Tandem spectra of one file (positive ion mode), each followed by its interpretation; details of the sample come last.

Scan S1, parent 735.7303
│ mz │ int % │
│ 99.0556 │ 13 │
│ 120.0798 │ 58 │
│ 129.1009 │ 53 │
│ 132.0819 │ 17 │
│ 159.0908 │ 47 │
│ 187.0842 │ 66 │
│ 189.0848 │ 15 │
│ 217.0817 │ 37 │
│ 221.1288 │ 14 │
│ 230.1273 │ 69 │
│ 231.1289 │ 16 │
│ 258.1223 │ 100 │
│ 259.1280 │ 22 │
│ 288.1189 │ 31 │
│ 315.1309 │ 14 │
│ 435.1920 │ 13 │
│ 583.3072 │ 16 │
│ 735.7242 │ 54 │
Fragments with one fitting formula: 159.0908 C10H11N2+, 120.0798 C8H10N+, 99.0556 C4H7N2O+. Often a marker: 159.0908 (tryptophan immonium), 120.0798 (phenylalanine immonium); isomers are possible. No formula scored well. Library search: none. Retention time: 4.4 min.

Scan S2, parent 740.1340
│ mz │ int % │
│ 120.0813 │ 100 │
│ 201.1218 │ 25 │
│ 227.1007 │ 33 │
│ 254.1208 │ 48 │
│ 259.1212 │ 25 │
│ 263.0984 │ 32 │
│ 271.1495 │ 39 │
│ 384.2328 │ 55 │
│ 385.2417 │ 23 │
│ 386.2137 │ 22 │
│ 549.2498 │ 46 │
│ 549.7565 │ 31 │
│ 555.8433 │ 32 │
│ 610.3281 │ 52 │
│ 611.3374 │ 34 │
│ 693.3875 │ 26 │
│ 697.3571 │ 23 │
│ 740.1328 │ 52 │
Fragments with one fitting formula: 120.0813 C8H10N+. Often a marker: 120.0813 (phenylalanine immonium); isomers are possible. No formula scored well. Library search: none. Retention time: 4.4 min.

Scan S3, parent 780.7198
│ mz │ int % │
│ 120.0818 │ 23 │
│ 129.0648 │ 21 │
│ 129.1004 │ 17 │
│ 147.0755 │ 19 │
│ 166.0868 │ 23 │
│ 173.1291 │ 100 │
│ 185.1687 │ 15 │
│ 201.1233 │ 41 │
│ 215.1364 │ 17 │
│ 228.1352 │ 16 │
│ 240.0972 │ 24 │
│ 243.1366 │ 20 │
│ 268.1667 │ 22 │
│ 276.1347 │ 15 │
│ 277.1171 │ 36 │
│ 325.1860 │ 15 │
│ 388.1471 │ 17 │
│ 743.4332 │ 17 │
Fragments with one fitting formula: 166.0868 C9H12NO2+, 147.0755 C5H11N2O3+, 129.0648 C5H9N2O2+. No formula scored well. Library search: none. Retention time: 4.4 min.

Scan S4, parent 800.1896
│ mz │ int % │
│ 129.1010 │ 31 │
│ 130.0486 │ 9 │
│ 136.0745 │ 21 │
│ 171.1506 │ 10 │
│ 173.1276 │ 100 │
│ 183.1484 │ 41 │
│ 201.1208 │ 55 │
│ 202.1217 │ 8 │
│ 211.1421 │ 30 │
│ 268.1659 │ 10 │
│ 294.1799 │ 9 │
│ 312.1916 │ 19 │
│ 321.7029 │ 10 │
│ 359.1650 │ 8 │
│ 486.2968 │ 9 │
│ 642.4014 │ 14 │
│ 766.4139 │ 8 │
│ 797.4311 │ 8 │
No formula scored well. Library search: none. Retention time: 4.4 min.

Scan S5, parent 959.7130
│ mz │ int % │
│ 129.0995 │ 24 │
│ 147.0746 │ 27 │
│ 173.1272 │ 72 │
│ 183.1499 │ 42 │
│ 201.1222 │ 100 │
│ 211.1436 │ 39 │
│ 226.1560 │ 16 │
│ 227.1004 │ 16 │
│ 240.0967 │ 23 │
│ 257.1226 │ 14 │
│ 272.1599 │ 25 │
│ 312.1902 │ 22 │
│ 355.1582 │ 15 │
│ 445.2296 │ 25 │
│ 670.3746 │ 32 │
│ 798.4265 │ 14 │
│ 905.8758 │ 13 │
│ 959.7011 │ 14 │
No formula scored well. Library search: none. Retention time: 4.6 min.

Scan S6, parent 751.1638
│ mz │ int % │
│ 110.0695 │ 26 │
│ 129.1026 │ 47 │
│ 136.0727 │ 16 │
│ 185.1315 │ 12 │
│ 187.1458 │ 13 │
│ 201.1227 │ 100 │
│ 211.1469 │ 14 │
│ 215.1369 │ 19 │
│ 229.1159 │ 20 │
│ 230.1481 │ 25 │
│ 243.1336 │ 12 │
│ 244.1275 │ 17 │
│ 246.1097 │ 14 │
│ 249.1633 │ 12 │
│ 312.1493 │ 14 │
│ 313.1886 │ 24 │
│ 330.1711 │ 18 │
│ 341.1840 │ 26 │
Fragments with one fitting formula: 129.1026 C6H13N2O+. No formula scored well. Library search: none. Retention time: 4.6 min.

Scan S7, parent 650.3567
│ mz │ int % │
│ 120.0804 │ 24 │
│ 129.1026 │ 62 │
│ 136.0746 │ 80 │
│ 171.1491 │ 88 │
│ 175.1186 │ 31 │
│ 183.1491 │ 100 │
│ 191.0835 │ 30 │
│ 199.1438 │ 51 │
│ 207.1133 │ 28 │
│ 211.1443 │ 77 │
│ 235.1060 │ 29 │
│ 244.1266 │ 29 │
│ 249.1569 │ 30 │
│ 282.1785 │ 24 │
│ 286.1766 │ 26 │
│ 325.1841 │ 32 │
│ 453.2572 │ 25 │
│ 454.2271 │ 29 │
Fragments with one fitting formula: 171.1491 C9H19N2O+, 129.1026 C6H13N2O+, 120.0804 C8H10N+. Often a marker: 120.0804 (phenylalanine immonium); isomers are possible. No formula scored well. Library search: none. Retention time: 4.6 min.

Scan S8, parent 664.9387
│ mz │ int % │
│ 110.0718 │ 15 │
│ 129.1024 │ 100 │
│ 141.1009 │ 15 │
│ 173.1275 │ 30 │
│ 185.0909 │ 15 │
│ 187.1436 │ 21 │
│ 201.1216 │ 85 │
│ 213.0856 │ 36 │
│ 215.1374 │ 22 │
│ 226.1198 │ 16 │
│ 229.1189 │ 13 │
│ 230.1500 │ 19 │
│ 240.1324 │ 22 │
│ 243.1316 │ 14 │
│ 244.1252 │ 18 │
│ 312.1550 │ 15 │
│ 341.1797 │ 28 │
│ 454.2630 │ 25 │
Fragments with one fitting formula: 129.1024 C6H13N2O+. No formula scored well. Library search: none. Retention time: 4.7 min.

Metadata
Source: Mus musculus
Mass spectrometer: impact
Study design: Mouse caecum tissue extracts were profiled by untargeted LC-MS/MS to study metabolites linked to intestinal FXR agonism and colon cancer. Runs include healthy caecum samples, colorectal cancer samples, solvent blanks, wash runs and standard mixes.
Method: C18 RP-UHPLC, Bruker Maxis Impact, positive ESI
Health: colorectal cancer
Material: caecum tissue
Extract: methanol-water (1:1)
Project: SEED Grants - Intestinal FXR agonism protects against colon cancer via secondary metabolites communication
Tags: SEED Grants, Mouse, GNPS, Metabolomics
